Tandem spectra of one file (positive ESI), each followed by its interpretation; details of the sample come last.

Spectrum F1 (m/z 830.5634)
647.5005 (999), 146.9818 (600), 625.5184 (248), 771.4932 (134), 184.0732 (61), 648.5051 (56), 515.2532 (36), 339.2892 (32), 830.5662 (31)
Losses from the precursor: C3H9N to 771.4932. Fragments: 771.4932 C43H73NaO8P+, 146.9818 C2H5NaO4P+. C46H82NNaO8P+; most likely C46H82NO8P as [M+Na]+. No structure assigned. Likely class: Glycerophospholipids. Confidence 0.78. Retention time: 53.2 min.

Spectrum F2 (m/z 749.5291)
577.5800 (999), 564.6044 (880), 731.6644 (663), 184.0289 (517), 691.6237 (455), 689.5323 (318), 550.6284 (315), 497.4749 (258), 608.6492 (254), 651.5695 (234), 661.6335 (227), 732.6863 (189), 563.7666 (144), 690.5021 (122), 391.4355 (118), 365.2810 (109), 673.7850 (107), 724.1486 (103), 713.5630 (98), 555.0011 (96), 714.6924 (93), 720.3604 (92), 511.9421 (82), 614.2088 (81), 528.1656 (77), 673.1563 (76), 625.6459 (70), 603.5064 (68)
Best ion formula, uncertain: C40H78O10P+. Another ion of the same compound would help confirm this. Retention time: 50.0 min.

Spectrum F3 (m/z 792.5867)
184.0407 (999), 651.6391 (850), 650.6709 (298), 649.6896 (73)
Best ion formula, uncertain: C46H83NO7P+. A better scan would help confirm this. Much of the strong signal is not assigned to this ion. Retention time: 53.2 min.

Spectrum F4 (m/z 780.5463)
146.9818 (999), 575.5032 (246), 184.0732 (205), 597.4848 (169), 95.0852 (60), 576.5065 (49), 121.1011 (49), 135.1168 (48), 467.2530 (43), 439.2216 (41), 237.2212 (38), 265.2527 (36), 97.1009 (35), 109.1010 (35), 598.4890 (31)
Main product ions: 575.5032 C37H67O4+, 146.9818 C2H5NaO4P+. C42H80NNaO8P+; most likely C42H80NO8P as [M+Na]+. No structure assigned. Likely class: Glycerophospholipids. Confidence 0.81. Retention time: 52.4 min.

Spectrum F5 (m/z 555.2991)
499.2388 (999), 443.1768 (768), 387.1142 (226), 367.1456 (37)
Losses from the precursor: C4H8 to 499.2388. C36H44O3P+; most likely C36H43O3P as [M+H]+. No structure assigned. Likely class: Benzene and substituted derivatives. Confidence 0.86. Retention time: 50.1 min.

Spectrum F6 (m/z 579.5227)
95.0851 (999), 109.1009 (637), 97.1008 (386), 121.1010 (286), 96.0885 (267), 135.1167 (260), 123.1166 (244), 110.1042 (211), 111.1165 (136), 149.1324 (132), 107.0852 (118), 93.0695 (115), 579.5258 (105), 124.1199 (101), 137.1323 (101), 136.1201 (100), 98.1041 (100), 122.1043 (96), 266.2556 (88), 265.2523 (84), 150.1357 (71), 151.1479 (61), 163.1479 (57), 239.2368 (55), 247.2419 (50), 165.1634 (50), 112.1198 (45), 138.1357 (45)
Small ions: 135.1167 C10H15+, 121.1010 C9H13+, 109.1009 C8H13+, 97.1008 C7H13+, 95.0851 C7H11+. Formula candidates: C39H67N2O+ (score 0.10, explains 68%). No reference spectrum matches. Retention time: 50.0 min.

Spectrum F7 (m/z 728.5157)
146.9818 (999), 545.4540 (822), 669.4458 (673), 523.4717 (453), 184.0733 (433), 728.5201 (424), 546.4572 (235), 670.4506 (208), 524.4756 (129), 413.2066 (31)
Losses from the precursor: C3H9N to 669.4458. Fragment formulas: 669.4458 C35H67NaO8P+, 523.4717 C33H63O4+, 146.9818 C2H5NaO4P+. C38H76NNaO8P+; most likely C38H76NO8P as [M+Na]+. No structure assigned. Likely class: Glycerophospholipids. Confidence 0.88. Retention time: 51.0 min.

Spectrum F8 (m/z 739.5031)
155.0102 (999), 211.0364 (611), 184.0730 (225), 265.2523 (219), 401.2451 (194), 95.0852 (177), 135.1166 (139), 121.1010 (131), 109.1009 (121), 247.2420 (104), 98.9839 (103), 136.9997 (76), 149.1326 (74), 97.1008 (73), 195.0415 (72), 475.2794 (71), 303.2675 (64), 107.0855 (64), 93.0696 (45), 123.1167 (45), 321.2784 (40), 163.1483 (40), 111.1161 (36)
Small ions: 149.1326 C11H17+, 135.1166 C10H15+, 121.1010 C9H13+, 109.1009 C8H13+, 95.0852 C7H11+. Formula: undetermined. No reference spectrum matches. Retention time: 49.0 min.

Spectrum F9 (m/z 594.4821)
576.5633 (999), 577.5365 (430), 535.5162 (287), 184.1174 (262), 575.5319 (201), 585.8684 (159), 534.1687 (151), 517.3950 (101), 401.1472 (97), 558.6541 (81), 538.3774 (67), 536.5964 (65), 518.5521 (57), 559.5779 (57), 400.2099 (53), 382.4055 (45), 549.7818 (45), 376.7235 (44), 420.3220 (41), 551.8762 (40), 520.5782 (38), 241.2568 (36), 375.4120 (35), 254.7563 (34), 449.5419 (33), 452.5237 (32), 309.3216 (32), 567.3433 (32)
Composition C32H69NO6P+; not identified further. A better scan would help confirm this. Retention time: 49.1 min.

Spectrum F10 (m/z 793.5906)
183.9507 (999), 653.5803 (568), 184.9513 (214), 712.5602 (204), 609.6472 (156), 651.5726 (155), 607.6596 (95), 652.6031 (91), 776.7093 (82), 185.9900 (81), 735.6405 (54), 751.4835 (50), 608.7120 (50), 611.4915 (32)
Best ion formula, uncertain: C46H83NO7P+. The selected precursor is its M+1 isotope peak. Retention time: 53.5 min.

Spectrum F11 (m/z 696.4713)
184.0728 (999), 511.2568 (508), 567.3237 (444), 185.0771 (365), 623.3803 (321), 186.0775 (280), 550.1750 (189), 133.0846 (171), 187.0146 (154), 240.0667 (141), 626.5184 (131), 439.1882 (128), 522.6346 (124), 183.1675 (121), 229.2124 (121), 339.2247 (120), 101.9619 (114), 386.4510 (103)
Best ion formula, uncertain: C42H67NO5P+. A better scan would help confirm this. Retention time: 48.9 min.

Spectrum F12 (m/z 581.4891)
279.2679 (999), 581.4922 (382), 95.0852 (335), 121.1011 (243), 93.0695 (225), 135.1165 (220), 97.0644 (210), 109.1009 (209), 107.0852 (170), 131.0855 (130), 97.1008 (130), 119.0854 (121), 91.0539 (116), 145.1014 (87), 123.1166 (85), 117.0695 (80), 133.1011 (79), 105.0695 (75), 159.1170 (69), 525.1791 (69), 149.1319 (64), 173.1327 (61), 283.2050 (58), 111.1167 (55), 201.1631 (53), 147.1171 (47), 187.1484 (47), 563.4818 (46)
Assigned ions: 279.2679 C19H35O+, 121.1011 C9H13+, 95.0852 C7H11+, 93.0695 C7H9+. Best ion formula, uncertain: C39H65O3+. Retention time: 53.4 min.

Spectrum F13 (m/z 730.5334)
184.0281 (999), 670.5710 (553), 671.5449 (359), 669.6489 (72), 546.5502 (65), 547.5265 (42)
Best ion formula, uncertain: C40H77NO8P+. Likely class: Glycerophospholipids. Confidence 0.87. Retention time: 50.9 min.

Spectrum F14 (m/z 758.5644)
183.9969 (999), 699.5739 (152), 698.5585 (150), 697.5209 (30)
Best ion formula, uncertain: C42H81NO8P+. A better scan would help confirm this. Much of the strong signal is not assigned to this ion. Retention time: 52.1 min.

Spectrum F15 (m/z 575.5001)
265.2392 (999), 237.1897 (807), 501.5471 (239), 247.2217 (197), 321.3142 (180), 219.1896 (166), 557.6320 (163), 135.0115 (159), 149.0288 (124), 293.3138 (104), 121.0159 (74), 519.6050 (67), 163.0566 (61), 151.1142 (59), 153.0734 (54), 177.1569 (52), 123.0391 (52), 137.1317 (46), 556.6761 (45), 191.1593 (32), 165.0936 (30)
Best ion formula, uncertain: C37H67O4+. A better scan would help confirm this. Much of the strong signal is not assigned to this ion. Retention time: 53.4 min.

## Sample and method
Source: Homo sapiens
Mass spectrometer: LTQ Orbitrap Velos
Sample metadata: treatment: mock infection; method: lipidomics, positive mode; material: Calu-3 2B4 cells; time: 12 hours
Project: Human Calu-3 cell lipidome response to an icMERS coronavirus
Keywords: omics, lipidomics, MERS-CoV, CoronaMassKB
